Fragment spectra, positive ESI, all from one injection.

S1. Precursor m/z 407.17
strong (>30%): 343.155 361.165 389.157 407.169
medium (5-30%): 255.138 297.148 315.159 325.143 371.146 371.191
No confident match or formula. tR 338 s.

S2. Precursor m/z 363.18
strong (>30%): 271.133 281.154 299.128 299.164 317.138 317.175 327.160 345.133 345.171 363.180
Unknown. tR 341 s.

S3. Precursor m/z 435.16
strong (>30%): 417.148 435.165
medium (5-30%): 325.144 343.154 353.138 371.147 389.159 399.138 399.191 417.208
Probably not a sample metabolite as such: calcium adduct ion, CaC17H33NO7S+. tR 309 s.

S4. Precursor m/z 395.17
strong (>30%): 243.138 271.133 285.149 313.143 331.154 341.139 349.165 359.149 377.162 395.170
No confident match or formula. tR 312 s.

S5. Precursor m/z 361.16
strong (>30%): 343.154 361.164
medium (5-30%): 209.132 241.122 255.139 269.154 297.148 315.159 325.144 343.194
Unassigned. tR 345 s.

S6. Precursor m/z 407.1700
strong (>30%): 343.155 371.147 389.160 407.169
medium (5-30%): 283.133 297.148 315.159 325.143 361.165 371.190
Unknown. tR 344 s.

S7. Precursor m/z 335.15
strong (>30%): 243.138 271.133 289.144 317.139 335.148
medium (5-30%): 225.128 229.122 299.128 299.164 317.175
Not annotated. tR 340 s.

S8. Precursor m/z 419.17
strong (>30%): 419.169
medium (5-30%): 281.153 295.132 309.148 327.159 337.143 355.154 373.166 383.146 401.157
Unknown. tR 336 s.

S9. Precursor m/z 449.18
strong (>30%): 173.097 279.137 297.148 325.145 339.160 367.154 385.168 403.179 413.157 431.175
No annotation. tR 304 s.

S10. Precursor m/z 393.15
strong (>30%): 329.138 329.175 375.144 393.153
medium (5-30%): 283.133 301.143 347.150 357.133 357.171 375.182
Probably not a sample metabolite as such: calcium adduct ion, CaC15H31NO6S+. tR 337 s.

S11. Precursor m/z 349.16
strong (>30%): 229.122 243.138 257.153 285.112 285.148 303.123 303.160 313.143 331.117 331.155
No annotation. tR 305 s.

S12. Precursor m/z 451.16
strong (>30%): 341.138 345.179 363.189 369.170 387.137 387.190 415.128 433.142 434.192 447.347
Unknown. tR 302 s.

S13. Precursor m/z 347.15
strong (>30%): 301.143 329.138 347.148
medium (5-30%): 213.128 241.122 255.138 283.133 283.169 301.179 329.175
Not annotated. tR 344 s.

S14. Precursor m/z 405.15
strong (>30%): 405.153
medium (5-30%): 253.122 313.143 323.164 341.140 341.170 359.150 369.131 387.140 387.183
Reads as metal adduct ion. tR 314 s.

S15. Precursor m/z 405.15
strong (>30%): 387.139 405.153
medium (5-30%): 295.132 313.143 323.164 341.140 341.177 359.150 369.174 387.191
Reads as metal adduct ion. tR 307 s.

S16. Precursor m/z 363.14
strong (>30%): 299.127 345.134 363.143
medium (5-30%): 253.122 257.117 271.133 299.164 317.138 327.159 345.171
No confident match or formula. tR 300 s.

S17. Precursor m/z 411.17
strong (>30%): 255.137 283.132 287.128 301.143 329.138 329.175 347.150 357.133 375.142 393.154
Probably not a sample metabolite as such: calcium adduct ion, CaC16H34NO6Cl+. A better scan would help confirm this. tR 328 s.

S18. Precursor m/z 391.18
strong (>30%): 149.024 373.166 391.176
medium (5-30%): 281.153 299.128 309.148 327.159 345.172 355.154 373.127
Unassigned. tR 325 s.

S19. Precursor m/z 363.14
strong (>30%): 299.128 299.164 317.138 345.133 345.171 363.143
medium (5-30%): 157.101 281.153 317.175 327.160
Not annotated. tR 342 s.

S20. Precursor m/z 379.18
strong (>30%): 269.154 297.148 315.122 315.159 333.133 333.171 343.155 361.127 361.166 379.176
Probably not a sample metabolite as such: calcium adduct ion, CaC16H34NO4Cl+. tR 330 s.

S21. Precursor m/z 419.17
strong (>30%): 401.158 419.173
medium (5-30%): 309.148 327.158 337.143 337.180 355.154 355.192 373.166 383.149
No annotation. tR 328 s.

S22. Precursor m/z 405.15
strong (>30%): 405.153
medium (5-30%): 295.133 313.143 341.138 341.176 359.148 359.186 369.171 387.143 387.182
Unassigned. tR 333 s.

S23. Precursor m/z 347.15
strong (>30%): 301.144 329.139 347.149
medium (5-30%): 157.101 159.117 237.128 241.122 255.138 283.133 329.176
Fragments with one fitting formula: 159.117 C12H15+. tR 314 s.

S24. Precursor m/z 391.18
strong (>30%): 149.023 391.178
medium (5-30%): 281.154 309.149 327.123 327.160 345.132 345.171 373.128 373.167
Probably not a sample metabolite as such: calcium adduct ion, CaC17H34NO4Cl+. tR 307 s.

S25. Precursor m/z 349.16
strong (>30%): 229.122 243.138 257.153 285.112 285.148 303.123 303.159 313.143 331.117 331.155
Unassigned. tR 311 s.

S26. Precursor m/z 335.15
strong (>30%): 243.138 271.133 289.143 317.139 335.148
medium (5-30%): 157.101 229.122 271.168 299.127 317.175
No annotation. tR 346 s.

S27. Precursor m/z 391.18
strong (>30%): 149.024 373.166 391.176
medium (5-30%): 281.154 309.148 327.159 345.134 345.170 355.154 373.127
Not annotated. tR 320 s.

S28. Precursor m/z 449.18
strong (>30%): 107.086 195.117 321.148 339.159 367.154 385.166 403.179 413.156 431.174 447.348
Fragments with one fitting formula: 107.086 C8H11+. tR 311 s.

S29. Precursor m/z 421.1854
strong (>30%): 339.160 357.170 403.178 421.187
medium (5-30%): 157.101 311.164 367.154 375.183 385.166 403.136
Not annotated. tR 339 s.

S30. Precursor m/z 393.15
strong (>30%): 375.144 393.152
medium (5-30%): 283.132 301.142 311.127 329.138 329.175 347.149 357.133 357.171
Probably not a sample metabolite as such: calcium adduct ion, CaC15H31NO6S+. tR 326 s.

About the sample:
Source given for the study: environmental samples
Mass spectrometer: Q Exactive
Extract: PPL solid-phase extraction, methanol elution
Material: seawater dissolved organic matter
Method: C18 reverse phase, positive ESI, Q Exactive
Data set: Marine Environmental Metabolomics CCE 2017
